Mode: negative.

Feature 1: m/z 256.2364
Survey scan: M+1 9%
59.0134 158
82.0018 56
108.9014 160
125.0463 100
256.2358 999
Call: The ion is C16H31O2-. What was isolated is the M+1 isotope of that ion. RT 2.9 min. CE 35.

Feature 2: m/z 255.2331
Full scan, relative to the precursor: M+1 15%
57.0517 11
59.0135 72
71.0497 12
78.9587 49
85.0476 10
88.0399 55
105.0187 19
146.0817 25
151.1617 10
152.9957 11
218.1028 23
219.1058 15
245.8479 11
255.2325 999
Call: C16H31O2-; most likely C16H32O2 as [M-H]-. No structure assigned. RT 2.8 min. CE 35.

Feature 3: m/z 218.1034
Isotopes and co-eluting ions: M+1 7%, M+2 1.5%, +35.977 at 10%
52.8943 192
59.0132 198 C2H3O2- acetate or sugar cross-ring ion
71.0497 449 C4H7O- (piece *C(C)(C)CO)
78.1096 196
88.0400 999 C3H6NO2-
91.9410 204
93.0520 196
146.0815 698 C6H12NO3- (piece *NC(=O)C(O)C(C)(C)CO)
180.9320 220
Call: Likely pantothenic acid, CC(C)(CO)C(O)C(=O)NCCC(=O)O (C9H17NO5, [M-H]-). (p = 0.72). RT 2.9 min. CE 35.
Chance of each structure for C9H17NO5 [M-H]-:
  pantothenic acid, CC(C)(CO)C(O)C(=O)NCCC(=O)O: 72%
  CC(C)(CO)C(O)C(=O)OCCC(N)=O: 6%
  something else: 22%

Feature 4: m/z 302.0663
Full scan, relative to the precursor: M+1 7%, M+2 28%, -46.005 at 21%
74.0243 424 C2H4NO2-
88.0399 546 C3H6NO2-
99.0082 999 C4H3O3-
128.0346 640 C5H6NO3-
189.2244 255
223.1085 257
275.0859 247
Call: Tentative composition C10H13ClN5O4-. A better scan would help confirm this. (p = 0.70). RT 2.8 min. CE 35.

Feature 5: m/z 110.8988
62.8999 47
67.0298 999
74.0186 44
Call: Likely inorganic or metal-containing ion. A better scan would help confirm this. (p = 0.78) The spectrum may be mixed. RT 2.9 min. CE 35.

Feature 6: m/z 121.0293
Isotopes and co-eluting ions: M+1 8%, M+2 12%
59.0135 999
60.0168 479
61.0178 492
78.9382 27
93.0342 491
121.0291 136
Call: C7H5O2-; most likely C7H6O2 as [M-H]-. No structure assigned. RT 2.8 min. CE 35.

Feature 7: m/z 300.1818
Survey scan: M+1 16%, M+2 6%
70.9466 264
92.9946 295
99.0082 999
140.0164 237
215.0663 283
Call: The ion is C15H26NO5-. Some main peaks are unassigned, so the spectrum may be mixed. RT 2.9 min. CE 35.

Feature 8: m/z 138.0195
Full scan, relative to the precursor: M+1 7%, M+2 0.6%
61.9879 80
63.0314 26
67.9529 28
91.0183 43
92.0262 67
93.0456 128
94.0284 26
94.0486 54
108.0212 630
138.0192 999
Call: The ion is C6H4NO3-. RT 2.9 min. CE 35.

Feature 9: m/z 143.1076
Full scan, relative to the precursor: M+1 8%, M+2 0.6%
53.0138 31
59.0135 999 C2H3O2- (C6H12 lost)
91.9019 33
110.9333 41
130.0068 31
143.1073 988 C8H15O2- (precursor)
Call: C8H15O2-; most likely C8H16O2 as [M-H]-. No structure assigned. (p = 0.76). RT 2.8 min. CE 35.
Chance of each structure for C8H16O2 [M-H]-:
  Hexyl acetate, CCCCCCOC(C)=O: 25%
  something else: 75%

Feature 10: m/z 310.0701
52.9965 400
83.0528 436
83.0819 359
87.0082 497 C3H3O3-
88.0398 570 C3H6NO2-
89.0237 528 C3H5O3-
114.0644 353
128.0348 755 C5H6NO3-
274.0930 999 C11H16NO7- (HCl lost)
274.1402 781
Call: [M+Cl]- of C11H17NO7; best candidate, uncertain: CC(O)=NC1C2OCC(O2)C(O)C1OC(C)C(=O)O. Another ion of the same compound would help confirm this. (p = 0.57). RT 2.8 min. CE 35.

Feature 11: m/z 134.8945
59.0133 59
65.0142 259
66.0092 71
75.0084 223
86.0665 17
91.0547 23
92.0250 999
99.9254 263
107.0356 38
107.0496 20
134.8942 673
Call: Not annotated. The spectrum may be mixed. RT 2.8 min. CE 35.

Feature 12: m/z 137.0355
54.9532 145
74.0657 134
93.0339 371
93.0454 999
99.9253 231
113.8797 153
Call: The ion is C6H5N2O2-. A better scan would help confirm this. The spectrum may be mixed. RT 2.9 min. CE 35.

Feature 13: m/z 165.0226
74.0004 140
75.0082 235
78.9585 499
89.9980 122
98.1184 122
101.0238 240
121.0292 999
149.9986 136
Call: The ion is C5H9O4S-. A better scan would help confirm this. The spectrum may be mixed. RT 2.9 min. CE 35.

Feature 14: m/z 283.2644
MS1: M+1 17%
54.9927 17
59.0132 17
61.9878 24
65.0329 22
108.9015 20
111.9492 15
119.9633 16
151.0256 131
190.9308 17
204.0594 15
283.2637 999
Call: Tentative composition C18H35O2-. RT 2.9 min. CE 35.

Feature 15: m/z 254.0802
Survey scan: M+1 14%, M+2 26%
59.0135 999 C2H3O2-
71.0497 180 C4H7O-
88.0401 763 C3H6NO2-
94.8997 154
105.0186 320 C3H5O4-
141.0669 150
143.1885 147
146.0815 526 C6H12NO3-
173.1677 148
183.9773 150
218.1026 844 C9H16NO5- (HCl lost)
Call: [M+Cl]- of C9H17NO5; best candidate, uncertain: pantothenic acid, CC(C)(CO)C(O)C(=O)NCCC(=O)O. (p = 0.58). RT 2.9 min. CE 35.
Chance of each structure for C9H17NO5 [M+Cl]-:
  pantothenic acid, CC(C)(CO)C(O)C(=O)NCCC(=O)O: 58%
  CC(=O)OCC(C)(C)C(O)C(=O)NCO (in silico): 3%
  something else: 39%

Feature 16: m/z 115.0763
51.0403 185
65.9494 225
71.0135 999 C3H3O2- (C3H8 lost)
71.0495 258 C4H7O- (C2H4O lost)
115.0761 483 C6H11O2- (precursor)
Call: Tentative composition C6H11O2-. (p = 0.89) The spectrum may be mixed. RT 2.7 min. CE 35.

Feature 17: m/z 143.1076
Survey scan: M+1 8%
59.0135 999 C2H3O2- (C6H12 lost)
103.0326 32
110.9335 31
143.1072 907 C8H15O2- (precursor)
Call: C8H15O2-; most likely C8H16O2 as [M-H]-. No structure assigned. (p = 0.74). RT 2.9 min. CE 35.
Chance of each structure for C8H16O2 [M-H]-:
  Hexyl acetate, CCCCCCOC(C)=O: 25%
  something else: 75%

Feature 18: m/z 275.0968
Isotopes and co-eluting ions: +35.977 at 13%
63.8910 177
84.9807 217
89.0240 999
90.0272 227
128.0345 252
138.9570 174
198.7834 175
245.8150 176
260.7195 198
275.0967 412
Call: The ion is C11H16NO7-. What was isolated is the M+1 isotope of that ion. RT 2.8 min. CE 35.

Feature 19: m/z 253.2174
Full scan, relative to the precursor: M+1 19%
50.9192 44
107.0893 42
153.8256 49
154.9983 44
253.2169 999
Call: Tentative composition C16H29O2-. A better scan would help confirm this. RT 2.9 min. CE 35.

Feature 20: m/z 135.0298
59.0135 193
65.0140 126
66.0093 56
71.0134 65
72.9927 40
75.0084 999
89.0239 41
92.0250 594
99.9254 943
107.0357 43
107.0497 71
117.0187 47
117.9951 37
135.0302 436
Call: Tentative composition C4H7O5-. A better scan would help confirm this. The spectrum may be mixed. RT 2.8 min. CE 35.

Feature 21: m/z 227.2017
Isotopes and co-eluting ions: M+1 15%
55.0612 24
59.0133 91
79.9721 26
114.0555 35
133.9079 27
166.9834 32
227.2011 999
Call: C14H27O2-; most likely C14H28O2 as [M-H]-. No structure assigned. RT 2.9 min. CE 35.

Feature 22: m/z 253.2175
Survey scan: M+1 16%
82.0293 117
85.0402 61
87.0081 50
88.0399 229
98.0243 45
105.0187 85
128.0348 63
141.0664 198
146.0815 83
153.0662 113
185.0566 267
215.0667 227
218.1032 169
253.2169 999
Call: The ion is C16H29O2-. A better scan would help confirm this. Some main peaks are unassigned, so the spectrum may be mixed. RT 2.9 min. CE 35.

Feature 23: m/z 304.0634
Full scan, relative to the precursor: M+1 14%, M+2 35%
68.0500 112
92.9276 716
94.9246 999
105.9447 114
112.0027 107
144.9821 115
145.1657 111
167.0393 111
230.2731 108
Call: Likely inorganic or metal-containing ion. (p = 0.65). RT 2.7 min. CE 35.

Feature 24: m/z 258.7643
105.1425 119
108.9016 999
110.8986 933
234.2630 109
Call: Likely inorganic or metal-containing ion. (p = 0.65). RT 2.8 min. CE 35.

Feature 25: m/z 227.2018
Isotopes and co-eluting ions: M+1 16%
59.0133 95 C2H3O2-
114.0554 26
152.9949 53
227.2012 999 C14H27O2- (precursor)
Call: C14H27O2-; most likely C14H28O2 as [M-H]-. No structure assigned. (p = 0.80). RT 2.8 min. CE 35.
Chance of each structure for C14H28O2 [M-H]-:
  Dodecyl acetate, CCCCCCCCCCCCOC(C)=O: 25%
  something else: 75%

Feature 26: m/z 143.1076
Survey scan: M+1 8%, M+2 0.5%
59.0135 999 C2H3O2- (C6H12 lost)
83.0759 18
94.9533 14
143.1073 430 C8H15O2- (precursor)
Call: C8H15O2-; most likely C8H16O2 as [M-H]-. No structure assigned. (p = 0.75). RT 2.7 min. CE 35.
Chance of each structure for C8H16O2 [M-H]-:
  Hexyl acetate, CCCCCCOC(C)=O: 25%
  something else: 75%

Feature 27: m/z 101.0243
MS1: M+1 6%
57.0342 158 C3H5O- (CO2 lost)
59.0135 999 C2H3O2- (C2H2O lost)
63.0387 74
67.0297 72
77.0630 82
99.0394 67
101.0239 132 C4H5O3- (precursor)
Call: Tentative composition C4H5O3-. (p = 0.78). RT 2.7 min. CE 35.

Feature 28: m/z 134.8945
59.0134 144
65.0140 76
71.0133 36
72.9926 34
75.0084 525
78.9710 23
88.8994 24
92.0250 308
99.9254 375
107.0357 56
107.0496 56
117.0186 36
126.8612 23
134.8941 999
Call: No confident match or formula. RT 2.9 min. CE 35.

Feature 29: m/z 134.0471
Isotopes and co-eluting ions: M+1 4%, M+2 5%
53.0083 166
78.0386 141
92.0249 162 C4H2N3- (CH2N2 lost)
107.0358 423 C4H3N4- (HCN lost)
134.0466 999 C5H4N5- (precursor)
Call: Tentatively Adenine, Nc1nc[nH]c2ncnc1-2 or a related isomer (C5H5N5, [M-H]-). (p = 0.52). RT 2.9 min. CE 35.
Chance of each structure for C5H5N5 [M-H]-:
  Adenine, Nc1nc[nH]c2ncnc1-2: 49%
  something else: 51%

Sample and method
Species: Vibrio cholerae
MS platform: Thermo Fusion Orbitrap
Method: hilic neg
Strain: N16961 background
Material: bacterial cells
Sample: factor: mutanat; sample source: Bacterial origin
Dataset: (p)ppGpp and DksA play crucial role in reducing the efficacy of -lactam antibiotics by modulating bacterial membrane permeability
